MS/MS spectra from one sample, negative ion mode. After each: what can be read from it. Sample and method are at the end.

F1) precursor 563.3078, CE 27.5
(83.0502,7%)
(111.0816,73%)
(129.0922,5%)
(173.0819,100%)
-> Ranked ion formulas (unconfirmed): C27H47O12- (score 0.79, explains 100%); C28H43N4O8- (score 0.16, explains 100%). Under C27H47O12-: fragments: 173.0819 C8H13O4-, 129.0922 C7H13O2-, 111.0816 C7H11O-, 83.0502 C5H7O-. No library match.

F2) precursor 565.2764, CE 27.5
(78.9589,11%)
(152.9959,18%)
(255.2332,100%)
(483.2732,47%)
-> Ranked ion formulas (unconfirmed): C26H46O11P- (score 0.34, explains 92%). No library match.

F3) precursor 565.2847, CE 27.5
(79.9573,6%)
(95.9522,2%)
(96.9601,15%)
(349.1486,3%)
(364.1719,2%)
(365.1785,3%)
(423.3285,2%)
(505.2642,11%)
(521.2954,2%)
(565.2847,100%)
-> Neutral losses: CO2 to 521.2954, C2H4O2 to 505.2642. Ranked ion formulas (unconfirmed): C31H41N4O4S- (score 0.10, explains 91%). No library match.

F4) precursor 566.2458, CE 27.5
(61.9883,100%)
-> Ranked ion formulas (unconfirmed): C24H40NO14- (score 0.84, explains 93%). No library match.

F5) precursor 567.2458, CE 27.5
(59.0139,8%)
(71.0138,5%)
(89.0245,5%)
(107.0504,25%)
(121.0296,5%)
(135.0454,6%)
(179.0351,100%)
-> By mass alone: 107.0504 C7H7O-, 89.0245 C3H5O3-, 71.0138 C3H3O2-, 59.0139 C2H3O2-. Formula: undetermined. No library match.

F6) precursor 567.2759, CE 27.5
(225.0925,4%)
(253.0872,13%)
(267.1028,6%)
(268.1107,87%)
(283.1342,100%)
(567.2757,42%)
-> Best ion formula, uncertain: C36H39O6-. Estimated probability 0.57.
Fragment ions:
  225.0925: C15H13O2-
  253.0872: C16H13O3-
  267.1028: C17H15O3-
  268.1107: C17H16O3-•
  283.1342: C18H19O3-
  567.2757: C36H39O6- precursor

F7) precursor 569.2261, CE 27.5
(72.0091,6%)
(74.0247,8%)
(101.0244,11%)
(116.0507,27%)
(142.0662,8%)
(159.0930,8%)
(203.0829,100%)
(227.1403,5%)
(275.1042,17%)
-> By mass alone: 159.0930 C10H11N2-, 142.0662 C10H8N-, 116.0507 C8H6N-, 101.0244 C4H5O3-, 74.0247 C2H4NO2-, 72.0091 C2H2NO2-. Formula: undetermined. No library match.

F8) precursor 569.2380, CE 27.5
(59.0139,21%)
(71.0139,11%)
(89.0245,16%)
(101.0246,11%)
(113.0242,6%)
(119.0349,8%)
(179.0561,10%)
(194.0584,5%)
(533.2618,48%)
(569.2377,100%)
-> Neutral losses: HCl to 533.2618. By mass alone: 119.0349 C4H7O4-, 113.0242 C5H5O3-, 101.0246 C4H5O3-, 89.0245 C3H5O3-, 71.0139 C3H3O2-, 59.0139 C2H3O2-. Often a marker: 89.0245 (lactate); isomers are possible. Formula: undetermined. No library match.

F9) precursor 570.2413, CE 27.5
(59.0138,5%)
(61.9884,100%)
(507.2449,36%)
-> By mass alone: 59.0138 C2H3O2-. Ranked ion formulas (unconfirmed): C23H40NO15- (score 0.55, explains 94%); C24H44NO10S2- (score 0.37, explains 94%). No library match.

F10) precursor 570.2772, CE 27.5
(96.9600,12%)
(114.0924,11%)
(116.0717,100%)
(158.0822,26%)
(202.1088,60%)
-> By mass alone: 158.0822 C7H12NO3-, 116.0717 C5H10NO2-, 114.0924 C6H12NO-. Formula: undetermined. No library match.

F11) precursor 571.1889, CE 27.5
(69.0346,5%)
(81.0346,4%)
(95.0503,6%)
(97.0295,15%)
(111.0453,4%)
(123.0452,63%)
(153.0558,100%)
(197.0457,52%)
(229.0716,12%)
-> Ranked ion formulas (unconfirmed): C22H35O17- (score 0.65, explains 92%). Under C22H35O17-: peaks explained: 229.0716 C10H13O6-, 197.0457 C9H9O5-, 153.0558 C8H9O3-, 123.0452 C7H7O2-, 111.0453 C6H7O2-, 97.0295 C5H5O2-, 95.0503 C6H7O-, 81.0346 C5H5O-, 69.0346 C4H5O-. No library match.

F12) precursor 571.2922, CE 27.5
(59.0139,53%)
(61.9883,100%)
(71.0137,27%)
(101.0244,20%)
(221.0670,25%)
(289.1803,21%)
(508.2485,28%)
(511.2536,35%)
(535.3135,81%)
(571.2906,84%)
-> Neutral losses: HCl to 535.3135. By mass alone: 101.0244 C4H5O3-, 71.0137 C3H3O2-, 59.0139 C2H3O2-. Formula: undetermined. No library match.

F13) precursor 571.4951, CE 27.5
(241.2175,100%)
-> Best ion formula, uncertain: C34H67O6-. Likely class: Glycerolipids. Estimated probability 0.60.
Fragment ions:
  241.2175: C15H29O2-

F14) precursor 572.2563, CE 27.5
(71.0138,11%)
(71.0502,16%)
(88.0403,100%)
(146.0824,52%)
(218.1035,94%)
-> Ranked ion formulas (unconfirmed): C23H42NO15- (score 0.85, explains 100%); C34H39NO5P- (score 0.09, explains 100%). Under C23H42NO15-: fragments: 218.1035 C9H16NO5-, 146.0824 C6H12NO3-, 88.0403 C3H6NO2-, 71.0502 C4H7O-, 71.0138 C3H3O2-. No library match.

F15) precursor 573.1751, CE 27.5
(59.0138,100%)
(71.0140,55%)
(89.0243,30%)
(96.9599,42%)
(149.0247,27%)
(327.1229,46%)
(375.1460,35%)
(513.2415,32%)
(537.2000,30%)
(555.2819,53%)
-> Best ion formula, uncertain: C26H34ClO12-. Estimated probability 0.82.
Fragment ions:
  59.0138: C2H3O2-
  71.0140: C3H3O2-
  89.0243: C3H5O3-
  149.0247: C8H5O3-
  327.1229: C19H19O5-

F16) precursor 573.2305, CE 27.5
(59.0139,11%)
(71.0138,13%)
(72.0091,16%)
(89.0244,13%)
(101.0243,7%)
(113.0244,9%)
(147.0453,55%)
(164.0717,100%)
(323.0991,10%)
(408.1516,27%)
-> By mass alone: 113.0244 C5H5O3-, 101.0243 C4H5O3-, 89.0244 C3H5O3-, 72.0091 C2H2NO2-, 71.0138 C3H3O2-, 59.0139 C2H3O2-. Formula: undetermined. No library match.

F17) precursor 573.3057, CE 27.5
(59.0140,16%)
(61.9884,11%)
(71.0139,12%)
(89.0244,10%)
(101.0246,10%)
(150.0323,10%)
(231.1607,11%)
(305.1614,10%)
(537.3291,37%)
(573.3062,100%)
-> Neutral losses: HCl to 537.3291. By mass alone: 101.0246 C4H5O3-, 89.0244 C3H5O3-, 71.0139 C3H3O2-, 59.0140 C2H3O2-. Often a marker: 89.0244 (lactate); isomers are possible. Formula: undetermined. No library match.

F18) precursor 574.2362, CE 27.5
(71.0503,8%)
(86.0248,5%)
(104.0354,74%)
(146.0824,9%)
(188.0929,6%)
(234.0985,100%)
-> By mass alone: 146.0824 C6H12NO3-, 104.0354 C3H6NO3-, 86.0248 C3H4NO2-, 71.0503 C4H7O-. Ranked ion formulas (unconfirmed): C33H37NO6P- (score 0.44, explains 95%). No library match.

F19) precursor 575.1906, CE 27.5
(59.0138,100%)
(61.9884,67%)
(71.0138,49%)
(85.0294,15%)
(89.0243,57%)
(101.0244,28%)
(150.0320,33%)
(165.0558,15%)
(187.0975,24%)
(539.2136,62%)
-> Best ion formula, uncertain: C26H36ClO12-. Estimated probability 0.83.
Fragment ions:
  59.0138: C2H3O2-
  71.0138: C3H3O2-
  85.0294: C4H5O2-
  89.0243: C3H5O3-
  101.0244: C4H5O3-
  150.0320: C8H6O3-•
  165.0558: C9H9O3-
  187.0975: C9H15O4-
  539.2136: C26H35O12-

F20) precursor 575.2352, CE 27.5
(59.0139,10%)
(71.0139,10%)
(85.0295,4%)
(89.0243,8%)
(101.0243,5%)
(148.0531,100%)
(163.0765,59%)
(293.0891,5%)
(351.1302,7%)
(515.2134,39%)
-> Neutral losses: C2H4O2 to 515.2134. Ranked ion formulas (unconfirmed): C26H39O14- (score 0.75, explains 94%). Under C26H39O14-: fragments: 515.2134 C24H35O12-, 351.1302 C14H23O10-, 163.0765 C10H11O2-, 101.0243 C4H5O3-, 89.0243 C3H5O3-, 85.0295 C4H5O2-, 71.0139 C3H3O2-, 59.0139 C2H3O2-. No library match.

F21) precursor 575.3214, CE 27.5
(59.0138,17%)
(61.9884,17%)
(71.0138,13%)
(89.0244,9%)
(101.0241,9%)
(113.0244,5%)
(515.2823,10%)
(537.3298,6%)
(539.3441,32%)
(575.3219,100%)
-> Neutral losses: HCl to 539.3441. By mass alone: 113.0244 C5H5O3-, 101.0241 C4H5O3-, 89.0244 C3H5O3-, 71.0138 C3H3O2-, 59.0138 C2H3O2-. Often a marker: 89.0244 (lactate); isomers are possible. Ranked ion formulas (unconfirmed): C27H48ClN4O7- (score 0.09, explains 78%). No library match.

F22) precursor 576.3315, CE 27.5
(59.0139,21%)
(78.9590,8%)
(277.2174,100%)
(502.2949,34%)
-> Likely formula C26H48NO7P ([M+CH3COO]-, ion C28H51NO9P-). Estimated probability 0.85.
Fragment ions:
  59.0139: C2H3O2-
  78.9590: O3P-
  277.2174: C18H29O2-
  502.2949: C25H45NO7P-

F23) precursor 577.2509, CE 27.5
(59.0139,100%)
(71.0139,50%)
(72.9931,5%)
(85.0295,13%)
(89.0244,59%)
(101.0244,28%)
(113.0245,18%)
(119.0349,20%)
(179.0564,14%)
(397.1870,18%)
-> Best ion formula, uncertain: C26H41O14-. Estimated probability 0.51.
Fragment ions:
  59.0139: C2H3O2-
  71.0139: C3H3O2-
  72.9931: C2HO3-
  85.0295: C4H5O2-
  89.0244: C3H5O3-
  101.0244: C4H5O3-
  113.0245: C5H5O3-
  119.0349: C4H7O4-
  179.0564: C6H11O6-
  397.1870: C20H29O8-

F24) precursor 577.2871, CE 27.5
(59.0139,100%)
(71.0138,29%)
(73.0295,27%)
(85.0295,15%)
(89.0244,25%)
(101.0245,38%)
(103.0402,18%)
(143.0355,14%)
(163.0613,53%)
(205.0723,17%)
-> Best ion formula, uncertain: C27H45O13-. Estimated probability 0.81.
Fragment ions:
  59.0139: C2H3O2-
  71.0138: C3H3O2-
  73.0295: C3H5O2-
  85.0295: C4H5O2-
  89.0244: C3H5O3-
  101.0245: C4H5O3-
  103.0402: C4H7O3-
  143.0355: C6H7O4-
  163.0613: C6H11O5-
  205.0723: C8H13O6-

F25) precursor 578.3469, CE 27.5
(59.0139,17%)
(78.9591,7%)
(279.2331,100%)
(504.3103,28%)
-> Tentatively the lipid LPC 18:2 (C26H50NO7P, [M+CH3COO]-). Estimated probability 0.50.
Fragment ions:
  59.0139: C2H3O2-
  78.9591: O3P-
  279.2331: C18H31O2-
  504.3103: C25H47NO7P-

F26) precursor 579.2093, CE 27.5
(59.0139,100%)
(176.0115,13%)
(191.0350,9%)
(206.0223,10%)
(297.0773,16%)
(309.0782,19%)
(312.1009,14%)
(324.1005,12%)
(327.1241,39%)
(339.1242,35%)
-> Likely Dehydrodiconiferyl alcohol 4-O-beta-D-glucopyranoside, COc1cc(C2Oc3c(OC)cc(C=CCO)cc3C2CO)ccc1OC1OC(CO)C(O)C(O)C1O or a close isomer (C26H32O11, [M+CH3COO]-). Likely class: 2-arylbenzofuran flavonoids. Estimated probability 0.79.
Structure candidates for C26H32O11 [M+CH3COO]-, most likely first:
  Dehydrodiconiferyl alcohol 4-O-beta-D-glucopyranoside, COc1cc(C2Oc3c(OC)cc(C=CCO)cc3C2CO)ccc1OC1OC(CO)C(O)C(O)C1O 0.35
  COc1cc(C2Oc3c(OC)cc(C=CCO)cc3C2COC2OC(CO)C(O)C(O)C2O)ccc1O 0.10
  COc1cc(C2Oc3c(OC)cc(C=CCOC4OC(CO)C(O)C(O)C4O)cc3C2CO)ccc1O 0.10
  COc1cc(C2Oc3c(OC)cc(C4(O)CC4)cc3C2CO)ccc1OC1OC(CO)C(O)C(O)C1O 0.04
  other 0.41
Fragment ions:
  59.0139: C2H3O2-
  191.0350: C10H7O4-
  206.0223: C10H6O5-•
  297.0773: C17H13O5-
  312.1009: C18H16O5-•
  324.1005: C19H16O5-•
  327.1241: C19H19O5-
  339.1242: C20H19O5-

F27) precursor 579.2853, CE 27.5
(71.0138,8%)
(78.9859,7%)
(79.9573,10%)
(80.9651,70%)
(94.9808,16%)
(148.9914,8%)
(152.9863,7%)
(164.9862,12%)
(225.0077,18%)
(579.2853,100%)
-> Probably SQMG 18:2, C27H48O11S, as [M-H]-. Estimated probability 0.85.
Fragment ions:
  71.0138: C3H3O2-
  78.9859: CH3O2S-
  80.9651: HO3S-
  94.9808: CH3O3S-
  148.9914: C4H5O4S-
  152.9863: C3H5O5S-
  164.9862: C4H5O5S-
  225.0077: C6H9O7S-
  579.2853: C27H47O11S- precursor

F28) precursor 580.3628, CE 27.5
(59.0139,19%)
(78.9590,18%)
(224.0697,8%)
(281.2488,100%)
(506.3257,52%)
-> Tentatively the lipid LPC 18:1 (C26H52NO7P, [M+CH3COO]-). Estimated probability 0.58.
Fragment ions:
  59.0139: C2H3O2-
  78.9590: O3P-
  224.0697: C7H15NO5P-
  281.2488: C18H33O2-
  506.3257: C25H49NO7P-

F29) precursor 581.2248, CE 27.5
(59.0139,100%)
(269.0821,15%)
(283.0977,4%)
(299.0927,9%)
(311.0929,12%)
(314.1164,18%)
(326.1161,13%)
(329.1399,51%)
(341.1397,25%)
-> Best ion formula, uncertain: C28H37O13-. Estimated probability 0.83.
Fragment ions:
  59.0139: C2H3O2-
  269.0821: C16H13O4-
  283.0977: C17H15O4-
  299.0927: C17H15O5-
  311.0929: C18H15O5-
  314.1164: C18H18O5-•
  326.1161: C19H18O5-•
  329.1399: C19H21O5-
  341.1397: C20H21O5-

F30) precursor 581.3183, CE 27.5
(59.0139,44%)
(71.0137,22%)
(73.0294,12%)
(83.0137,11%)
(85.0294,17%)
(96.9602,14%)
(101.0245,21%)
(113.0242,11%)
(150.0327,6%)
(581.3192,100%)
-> Best ion formula, uncertain: C27H49O13-. Estimated probability 0.51.
Fragment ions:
  59.0139: C2H3O2-
  71.0137: C3H3O2-
  73.0294: C3H5O2-
  83.0137: C4H3O2-
  85.0294: C4H5O2-
  101.0245: C4H5O3-
  113.0242: C5H5O3-
  150.0327: C8H6O3-•
  581.3192: C27H49O13- precursor

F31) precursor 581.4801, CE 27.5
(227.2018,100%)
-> Best ion formula, uncertain: C35H65O6-.
Fragment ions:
  227.2018: C14H27O2-

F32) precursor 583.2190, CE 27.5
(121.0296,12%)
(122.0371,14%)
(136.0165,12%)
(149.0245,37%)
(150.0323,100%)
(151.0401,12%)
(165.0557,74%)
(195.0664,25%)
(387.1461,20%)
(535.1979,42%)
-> Likely formula C31H36O11 ([M-H]-, ion C31H35O11-). Estimated probability 0.99.
Structure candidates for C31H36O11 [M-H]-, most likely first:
  Hedyotol C, COc1cc(C(O)C(CO)Oc2c(OC)cc(C3OCC4C(c5ccc(O)c(OC)c5)OCC34)cc2OC)ccc1O 0.08
  Ficusesquilignan A, COc1cc(C(O)C(CO)Oc2ccc(C3OCC4C(c5cc(OC)c(O)c(OC)c5)OCC34)cc2OC)ccc1O 0.04
  other 0.88
Fragment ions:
  121.0296: C7H5O2-
  122.0371: C7H6O2-•
  136.0165: C7H4O3-•
  149.0245: C8H5O3-
  150.0323: C8H6O3-•
  151.0401: C8H7O3-
  165.0557: C9H9O3-
  195.0664: C10H11O4-
  535.1979: C30H31O9-

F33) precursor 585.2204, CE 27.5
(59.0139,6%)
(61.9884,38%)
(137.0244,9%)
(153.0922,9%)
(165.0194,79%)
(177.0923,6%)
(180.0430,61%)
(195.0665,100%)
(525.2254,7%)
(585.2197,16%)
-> By mass alone: 153.0922 C9H13O2-, 59.0139 C2H3O2-. Formula: undetermined. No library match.

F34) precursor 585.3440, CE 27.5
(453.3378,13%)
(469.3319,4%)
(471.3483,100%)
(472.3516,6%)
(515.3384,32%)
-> Best ion formula, uncertain: C34H49O8-. Estimated probability 0.66.
Fragment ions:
  453.3378: C30H45O3-
  469.3319: C30H45O4-
  471.3483: C30H47O4-
  515.3384: C31H47O6-

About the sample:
Species named by the depositors: Manihot esculenta
MS platform: Q Exactive
Project: Reference metabolome of Manihot esculenta, several tissues, redundant spectra removed
